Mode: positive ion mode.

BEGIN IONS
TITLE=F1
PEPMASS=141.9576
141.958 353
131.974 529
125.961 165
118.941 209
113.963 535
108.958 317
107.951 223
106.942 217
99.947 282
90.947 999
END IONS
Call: Likely inorganic or metal-containing ion. (p = 0.80). RT = 14.9 min

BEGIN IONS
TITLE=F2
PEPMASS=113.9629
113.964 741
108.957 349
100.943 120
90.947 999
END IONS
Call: Likely inorganic or metal-containing ion. (p = 0.80). RT = 14.8 min

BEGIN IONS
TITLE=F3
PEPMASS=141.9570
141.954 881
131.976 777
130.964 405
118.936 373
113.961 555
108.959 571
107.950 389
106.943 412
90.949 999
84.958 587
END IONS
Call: Likely inorganic or metal-containing ion. (p = 0.80). RT = 14.8 min

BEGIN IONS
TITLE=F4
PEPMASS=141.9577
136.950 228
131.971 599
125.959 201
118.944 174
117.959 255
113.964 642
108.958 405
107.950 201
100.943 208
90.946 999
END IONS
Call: Likely inorganic or metal-containing ion. (p = 0.80). RT = 14.9 min

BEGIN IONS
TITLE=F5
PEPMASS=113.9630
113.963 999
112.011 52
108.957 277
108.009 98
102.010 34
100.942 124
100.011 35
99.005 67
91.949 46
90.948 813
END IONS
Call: Likely inorganic or metal-containing ion. (p = 0.80). RT = 14.8 min

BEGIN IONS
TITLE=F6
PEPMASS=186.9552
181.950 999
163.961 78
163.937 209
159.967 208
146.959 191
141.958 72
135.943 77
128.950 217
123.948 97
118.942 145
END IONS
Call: Likely inorganic or metal-containing ion. (p = 0.80). RT = 14.9 min

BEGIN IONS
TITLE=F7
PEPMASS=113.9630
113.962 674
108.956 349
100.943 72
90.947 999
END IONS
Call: Likely inorganic or metal-containing ion. (p = 0.80). RT = 14.9 min

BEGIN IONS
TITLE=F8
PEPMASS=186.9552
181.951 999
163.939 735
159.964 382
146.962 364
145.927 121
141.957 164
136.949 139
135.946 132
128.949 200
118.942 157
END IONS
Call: Likely inorganic or metal-containing ion. This scan alone may not settle the call. (p = 0.78). RT = 14.8 min

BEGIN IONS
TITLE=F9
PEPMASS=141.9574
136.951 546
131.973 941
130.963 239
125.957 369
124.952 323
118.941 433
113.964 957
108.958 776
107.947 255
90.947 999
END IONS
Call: Likely inorganic or metal-containing ion. (p = 0.80). RT = 14.9 min

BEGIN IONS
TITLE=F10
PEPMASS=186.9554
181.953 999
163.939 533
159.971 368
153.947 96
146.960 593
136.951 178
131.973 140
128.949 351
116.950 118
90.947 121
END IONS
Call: Likely inorganic or metal-containing ion. (p = 0.80). RT = 14.8 min

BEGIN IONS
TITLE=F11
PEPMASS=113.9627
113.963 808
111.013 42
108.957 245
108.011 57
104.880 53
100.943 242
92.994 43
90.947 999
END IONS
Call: Probably not a sample metabolite as such: iron adduct ion, FeC2H4NO+. This scan alone may not settle the call. (p = 0.94). RT = 14.8 min

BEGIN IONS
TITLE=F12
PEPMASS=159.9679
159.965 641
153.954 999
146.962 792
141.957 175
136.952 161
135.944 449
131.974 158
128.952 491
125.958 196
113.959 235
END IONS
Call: Likely inorganic or metal-containing ion. (p = 0.80). RT = 14.8 min

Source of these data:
Species: Citrus sinensis
Acquired on: maXis 4G
Extract: ethanol (100%)
Material: leaf
Project: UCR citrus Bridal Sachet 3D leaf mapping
Keywords: citrus, orange, HLB, greening, leaf
